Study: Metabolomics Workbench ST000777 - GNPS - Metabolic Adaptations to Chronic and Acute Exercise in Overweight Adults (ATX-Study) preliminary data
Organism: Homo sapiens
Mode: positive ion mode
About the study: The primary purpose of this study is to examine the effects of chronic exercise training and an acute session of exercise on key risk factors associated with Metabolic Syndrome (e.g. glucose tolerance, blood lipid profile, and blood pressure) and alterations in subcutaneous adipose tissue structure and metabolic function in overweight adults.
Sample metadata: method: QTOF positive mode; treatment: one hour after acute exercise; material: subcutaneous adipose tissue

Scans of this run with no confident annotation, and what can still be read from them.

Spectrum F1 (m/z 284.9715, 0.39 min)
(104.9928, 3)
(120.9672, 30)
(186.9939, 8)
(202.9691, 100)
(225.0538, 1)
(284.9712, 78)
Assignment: Likely inorganic or metal-containing ion.

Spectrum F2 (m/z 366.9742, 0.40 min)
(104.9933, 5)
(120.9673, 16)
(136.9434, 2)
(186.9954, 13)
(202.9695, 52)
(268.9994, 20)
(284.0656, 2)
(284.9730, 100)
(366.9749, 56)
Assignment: Likely inorganic or metal-containing ion.

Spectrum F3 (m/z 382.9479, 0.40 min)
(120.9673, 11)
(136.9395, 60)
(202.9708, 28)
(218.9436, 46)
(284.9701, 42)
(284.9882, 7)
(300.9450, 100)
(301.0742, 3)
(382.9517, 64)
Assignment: Likely inorganic or metal-containing ion.

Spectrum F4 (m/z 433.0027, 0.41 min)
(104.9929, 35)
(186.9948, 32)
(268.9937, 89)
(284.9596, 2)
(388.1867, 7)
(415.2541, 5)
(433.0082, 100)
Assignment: Likely salt cluster ion: C10H15O10Na6+.

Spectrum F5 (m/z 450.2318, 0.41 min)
(111.0480, 1)
(127.0763, 2)
(155.0719, 13)
(173.0816, 6) [C8H13O4+]
(199.0974, 2)
(203.9753, 2)
(217.1073, 3)
(261.1324, 2)
(284.9699, 3)
(285.9709, 3)
(345.1561, 2)
(389.1740, 5)
(389.1863, 1)
(389.2094, 1)
(433.2072, 100) [C20H33O10+ (NH3 lost)]
(450.2321, 66) [C20H36NO10+ precursor]
Assignment: Likely 1,4,7,14,17,20-hexaoxacyclohexacosane-8,13,21,26-tetrone, O=C1CCCCC(=O)OCCOCCOC(=O)CCCCC(=O)OCCOCCO1 (C20H32O10, [M+NH4]+). Class: Carboxylic acids and derivatives.
Candidates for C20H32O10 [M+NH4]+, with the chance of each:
1,4,7,14,17,20-hexaoxacyclohexacosane-8,13,21,26-tetrone, O=C1CCCCC(=O)OCCOCCOC(=O)CCCCC(=O)OCCOCCO1, p=0.74
not listed, p=0.26

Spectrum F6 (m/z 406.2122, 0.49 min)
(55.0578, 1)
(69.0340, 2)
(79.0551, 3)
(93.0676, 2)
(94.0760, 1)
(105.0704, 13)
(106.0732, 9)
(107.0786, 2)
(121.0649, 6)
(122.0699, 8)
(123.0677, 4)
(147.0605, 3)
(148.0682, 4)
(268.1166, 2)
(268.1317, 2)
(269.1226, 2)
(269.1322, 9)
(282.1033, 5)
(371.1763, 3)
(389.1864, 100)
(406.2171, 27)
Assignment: Best ion formula, uncertain: C22H30NO6+. What was isolated is the M+2 isotope of that ion.

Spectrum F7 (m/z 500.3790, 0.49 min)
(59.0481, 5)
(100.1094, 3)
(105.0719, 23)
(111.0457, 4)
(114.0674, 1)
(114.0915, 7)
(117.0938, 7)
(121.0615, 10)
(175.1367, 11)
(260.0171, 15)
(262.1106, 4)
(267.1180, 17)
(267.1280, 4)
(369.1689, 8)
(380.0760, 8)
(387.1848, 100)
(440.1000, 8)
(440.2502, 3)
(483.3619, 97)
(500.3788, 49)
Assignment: Ion formula C24H54NO9+; adduct and structure open. This scan alone may not settle the call.

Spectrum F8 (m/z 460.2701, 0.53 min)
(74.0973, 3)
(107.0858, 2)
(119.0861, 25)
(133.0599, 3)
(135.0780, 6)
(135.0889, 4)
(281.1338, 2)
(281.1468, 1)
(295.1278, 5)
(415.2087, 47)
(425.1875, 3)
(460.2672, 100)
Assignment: By mass alone: 119.0861 C9H11+, 107.0858 C8H11+, 74.0973 C4H12N+.

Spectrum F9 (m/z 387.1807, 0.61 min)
(69.0379, 2)
(77.0389, 3) [C6H5+]
(79.0558, 4)
(81.0376, 1)
(91.0503, 2)
(97.0283, 1)
(103.0556, 3)
(105.0701, 78) [C8H9+]
(119.0481, 3)
(121.0647, 11) [C8H9O+]
(129.0576, 3)
(147.0603, 5)
(263.0846, 5)
(267.1184, 6) [C21H15+]
(281.1025, 7) [C14H17O6+]
(350.8614, 2)
(369.1704, 7) [C22H25O5+ (H2O lost)]
(370.2064, 2)
(387.1790, 100) [C22H27O6+ precursor]
Assignment: C22H27O6+; most likely C22H26O6 as [M+H]+. No structure assigned.
Candidates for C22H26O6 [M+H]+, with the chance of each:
Cc1ccc(C2OC3COC(c4ccc(C)cc4)OC3C(C(O)CO)O2)cc1, p=0.51
Cc1ccc(C2OCC(C3OC(c4ccc(C)cc4)OC3C(O)CO)O2)cc1, p=0.05
Cc1ccc(C2OCC(C(O)C(O)C3COC(c4ccc(C)cc4)O3)O2)cc1, p=0.04
not listed, p=0.40

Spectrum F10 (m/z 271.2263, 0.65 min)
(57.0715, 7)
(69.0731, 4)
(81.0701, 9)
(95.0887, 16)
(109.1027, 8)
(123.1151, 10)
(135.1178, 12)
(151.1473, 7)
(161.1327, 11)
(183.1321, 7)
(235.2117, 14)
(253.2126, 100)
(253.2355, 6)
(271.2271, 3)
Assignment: Ion formula C16H31O3+; adduct and structure open. This scan alone may not settle the call.

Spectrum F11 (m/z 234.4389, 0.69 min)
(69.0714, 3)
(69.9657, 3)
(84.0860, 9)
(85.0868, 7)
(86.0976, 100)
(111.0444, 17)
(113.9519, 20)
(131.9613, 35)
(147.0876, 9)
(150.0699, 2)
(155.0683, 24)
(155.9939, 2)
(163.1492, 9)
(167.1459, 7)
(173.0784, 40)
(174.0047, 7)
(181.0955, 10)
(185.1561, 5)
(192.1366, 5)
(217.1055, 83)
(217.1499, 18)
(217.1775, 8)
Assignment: Unknown.

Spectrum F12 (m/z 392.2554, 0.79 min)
(57.0723, 4)
(98.9811, 2)
(149.0240, 6) [C8H5O3+]
(150.0259, 2)
(168.0367, 2)
(207.1150, 12)
(224.1297, 1)
(224.1431, 4)
(229.9311, 3)
(270.9505, 1)
(271.9383, 17)
(290.1927, 2)
(308.1969, 40) [C16H26N3O3+ (C5H8O lost)]
(309.1522, 1)
(332.0076, 6)
(374.2421, 34) [C21H32N3O3+ (H2O lost)]
(376.2642, 4)
(392.2565, 100) [C21H34N3O4+ precursor]
Assignment: C21H34N3O4+; most likely C21H33N3O4 as [M+H]+. No structure assigned. This scan alone may not settle the call.

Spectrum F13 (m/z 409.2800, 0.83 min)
(57.0722, 1)
(207.1150, 4)
(224.1371, 2)
(224.1480, 1)
(308.1988, 26)
(348.9916, 2)
(374.2438, 23) [C21H32N3O3+ (H2O + NH3 lost)]
(392.2552, 100) [C21H34N3O4+ (NH3 lost)]
(409.2799, 16) [C21H37N4O4+ precursor]
Assignment: Best ion formula, uncertain: C21H37N4O4+.
Candidates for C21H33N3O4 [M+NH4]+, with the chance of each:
CC(C)(C)C(=O)Nc1cc(NC(=O)C(C)(C)C)c(O)c(NC(=O)C(C)(C)C)c1 (in silico), p=0.17
not listed, p=0.83

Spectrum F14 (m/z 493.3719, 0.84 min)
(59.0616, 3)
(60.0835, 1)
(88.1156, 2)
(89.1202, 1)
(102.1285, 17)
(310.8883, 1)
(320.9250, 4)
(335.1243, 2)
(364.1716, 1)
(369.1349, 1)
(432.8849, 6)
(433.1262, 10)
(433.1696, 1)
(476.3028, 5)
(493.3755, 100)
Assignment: By mass alone: 102.1285 C6H16N+, 59.0616 C2H7N2+.

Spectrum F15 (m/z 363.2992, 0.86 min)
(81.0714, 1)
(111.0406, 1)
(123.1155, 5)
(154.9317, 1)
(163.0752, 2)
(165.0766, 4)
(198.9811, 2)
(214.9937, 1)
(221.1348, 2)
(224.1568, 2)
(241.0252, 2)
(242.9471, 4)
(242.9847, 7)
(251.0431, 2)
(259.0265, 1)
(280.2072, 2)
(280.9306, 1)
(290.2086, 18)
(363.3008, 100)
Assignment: Ion formula C22H39N2O2+; adduct and structure open. This scan alone may not settle the call.

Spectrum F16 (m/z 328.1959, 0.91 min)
(73.0300, 10)
(88.1151, 1)
(89.0602, 5) [C4H9O2+]
(98.9857, 24)
(133.0839, 15)
(175.9998, 8)
(177.1035, 9)
(177.1186, 2)
(215.0187, 4)
(252.0091, 18)
(283.1764, 22) [C12H27O7+ (CH3NO lost)]
(283.1891, 15)
(311.1689, 96) [C13H27O8+ (NH3 lost)]
(311.2221, 4)
(311.2451, 7)
(328.1945, 100) [C13H30NO8+ precursor]
Assignment: Tentatively O=COCCOCCOCCOCCOCCOCCO (C13H26O8, [M+NH4]+). This scan alone may not settle the call.
Candidates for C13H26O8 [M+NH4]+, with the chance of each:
O=COCCOCCOCCOCCOCCOCCO, p=0.55
not listed, p=0.45

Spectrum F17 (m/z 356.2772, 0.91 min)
(57.0755, 7)
(59.0614, 1)
(73.0308, 5)
(88.1084, 6)
(100.1139, 4)
(121.0663, 21)
(133.0846, 16)
(165.0877, 31)
(205.1072, 3)
(208.1088, 6)
(227.1274, 92) [C12H19O4+]
(239.1343, 3)
(239.1594, 6)
(283.1676, 16)
(356.2787, 100) [C20H38NO4+ precursor]
Assignment: Tentatively CC(C)(C)CC(C)(C)c1ccc(OCCOCCOCCO)cc1 (C20H34O4, [M+NH4]+). This scan alone may not settle the call.
Candidates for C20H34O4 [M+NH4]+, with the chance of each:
CC(C)(C)CC(C)(C)c1ccc(OCCOCCOCCO)cc1, p=0.60
not listed, p=0.40

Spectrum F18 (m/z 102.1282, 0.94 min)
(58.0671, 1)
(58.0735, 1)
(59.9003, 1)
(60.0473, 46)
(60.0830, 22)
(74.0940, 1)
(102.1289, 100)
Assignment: Best ion formula, uncertain: C6H16N+.

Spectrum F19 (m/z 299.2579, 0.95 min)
(57.0732, 3)
(57.0779, 4)
(95.0900, 8)
(97.1052, 5)
(105.0682, 7)
(119.0437, 2)
(130.9364, 21)
(137.1366, 4)
(161.1271, 9)
(175.1458, 7)
(186.9971, 9)
(187.0119, 5)
(239.1438, 10)
(253.2527, 8) [C17H33O+ (CH2O2 lost)]
(263.2367, 3)
(264.1535, 8)
(281.2489, 100) [C18H33O2+ (H2O lost)]
(281.2695, 9)
(299.2580, 44) [C18H35O3+ precursor]
Assignment: C18H35O3+; most likely C18H34O3 as [M+H]+. No structure assigned. This scan alone may not settle the call.
Candidates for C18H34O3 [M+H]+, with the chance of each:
4-Oxooctadecanoic acid, CCCCCCCCCCCCCCC(=O)CCC(=O)O, p=0.04
10-Oxooctadecanoic acid, CCCCCCCCC(=O)CCCCCCCCC(=O)O, p=0.03
3-oxooctadecanoic acid, CCCCCCCCCCCCCCCC(=O)CC(=O)O, p=0.03
not listed, p=0.90

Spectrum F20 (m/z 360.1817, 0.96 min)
(77.0403, 2)
(105.0345, 23) [C7H5O+]
(163.0745, 100) [C10H11O2+]
(343.1527, 38) [C20H23O5+ (NH3 lost)]
(360.1827, 12) [C20H26NO5+ precursor]
Assignment: Tentatively Di(propylene glycol) dibenzoate, CC(COCC(C)OC(=O)c1ccccc1)OC(=O)c1ccccc1 or a related isomer (C20H22O5, [M+NH4]+).
Candidates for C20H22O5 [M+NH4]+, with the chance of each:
Di(propylene glycol) dibenzoate, CC(COCC(C)OC(=O)c1ccccc1)OC(=O)c1ccccc1, p=0.40
3-(3-benzoyloxypropoxy)propyl benzoate, O=C(OCCCOCCCOC(=O)c1ccccc1)c1ccccc1, p=0.08
2-(2-benzoyloxypropoxy)propyl benzoate, CC(COC(=O)c1ccccc1)OCC(C)OC(=O)c1ccccc1, p=0.04
2-(1-benzoyloxypropan-2-yloxy)propyl benzoate, CC(COC(=O)c1ccccc1)OC(C)COC(=O)c1ccccc1, p=0.03
not listed, p=0.45

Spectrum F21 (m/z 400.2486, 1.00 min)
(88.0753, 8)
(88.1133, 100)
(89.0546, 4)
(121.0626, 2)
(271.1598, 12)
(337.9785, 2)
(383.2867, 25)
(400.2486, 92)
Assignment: By mass alone: 88.1133 C5H14N+, 88.0753 C4H10NO+.

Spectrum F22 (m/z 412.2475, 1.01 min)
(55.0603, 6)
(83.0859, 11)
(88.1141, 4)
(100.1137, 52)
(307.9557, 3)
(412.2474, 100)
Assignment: Best ion formula, uncertain: C25H34NO4+. This scan alone may not settle the call.
